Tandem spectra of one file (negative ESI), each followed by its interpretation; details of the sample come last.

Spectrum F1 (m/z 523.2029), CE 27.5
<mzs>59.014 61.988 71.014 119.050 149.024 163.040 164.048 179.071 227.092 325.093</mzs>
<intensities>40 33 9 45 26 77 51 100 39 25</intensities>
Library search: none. No formula scored well. By mass alone: 71.014 C3H3O2-, 59.014 C2H3O2-.

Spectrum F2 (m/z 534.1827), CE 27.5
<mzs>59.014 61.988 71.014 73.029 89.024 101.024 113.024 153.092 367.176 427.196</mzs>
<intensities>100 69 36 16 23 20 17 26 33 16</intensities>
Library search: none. No formula scored well. By mass alone: 113.024 C5H5O3-, 101.024 C4H5O3-, 89.024 C3H5O3-, 73.029 C3H5O2-, 71.014 C3H3O2-, 59.014 C2H3O2-.

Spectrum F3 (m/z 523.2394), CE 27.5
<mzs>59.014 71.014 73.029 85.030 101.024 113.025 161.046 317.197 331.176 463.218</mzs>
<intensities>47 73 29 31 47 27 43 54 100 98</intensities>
<assignment>"C2H3O2-" "C3H3O2-" "C3H5O2-" "C4H5O2-" "C4H5O3-" "C5H5O3-" "C6H9O5-" "C16H29O6-" "" "C21H35O11-"</assignment>
Likely formula C21H36O11 ([M+CH3COO]-, ion C23H39O13-).

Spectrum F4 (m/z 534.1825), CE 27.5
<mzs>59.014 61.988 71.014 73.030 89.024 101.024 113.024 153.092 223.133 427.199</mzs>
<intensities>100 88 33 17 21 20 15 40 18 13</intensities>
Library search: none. No formula scored well. By mass alone: 113.024 C5H5O3-, 101.024 C4H5O3-, 89.024 C3H5O3-, 73.030 C3H5O2-, 71.014 C3H3O2-, 59.014 C2H3O2-.

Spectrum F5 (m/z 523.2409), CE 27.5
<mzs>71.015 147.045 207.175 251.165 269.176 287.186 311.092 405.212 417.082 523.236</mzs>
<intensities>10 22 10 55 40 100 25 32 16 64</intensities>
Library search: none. Formula candidates: C24H35N4O9- (score 0.12, explains 82%). By mass alone: 71.015 C3H3O2-.

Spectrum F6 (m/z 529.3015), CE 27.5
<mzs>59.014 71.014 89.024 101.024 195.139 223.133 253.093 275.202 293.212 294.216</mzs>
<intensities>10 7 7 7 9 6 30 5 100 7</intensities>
<assignment>"C2H3O2-" "C3H3O2-" "C3H5O3-" "C4H5O3-" "C12H19O2-" "" "C9H17O8-" "C18H27O2-" "C18H29O3-" ""</assignment>
A weak lead: MGMG 18:3;O, C27H46O10, [M-H]-.

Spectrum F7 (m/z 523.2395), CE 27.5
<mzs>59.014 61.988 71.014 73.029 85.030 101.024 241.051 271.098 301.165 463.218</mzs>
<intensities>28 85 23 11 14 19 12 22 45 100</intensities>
<assignment>"C2H3O2-" "" "C3H3O2-" "C3H5O2-" "C4H5O2-" "C4H5O3-" "C14H9O4-" "C16H15O4-" "C15H25O6-" "C21H35O11-"</assignment>
Best ion formula, uncertain: C23H39O13-.

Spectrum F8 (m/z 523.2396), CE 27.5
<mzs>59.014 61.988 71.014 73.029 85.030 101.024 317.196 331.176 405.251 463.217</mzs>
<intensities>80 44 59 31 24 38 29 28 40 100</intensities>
<assignment>"C2H3O2-" "" "C3H3O2-" "C3H5O2-" "C4H5O2-" "C4H5O3-" "" "C16H27O7-" "C20H37O8-" ""</assignment>
Ion formula C23H39O13-; adduct and structure open.

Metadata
Species named by the depositors: Euonymus alatus
MS platform: Q Exactive
Title: Reference metabolome of Euonymus alatus, several tissues, redundant spectra removed
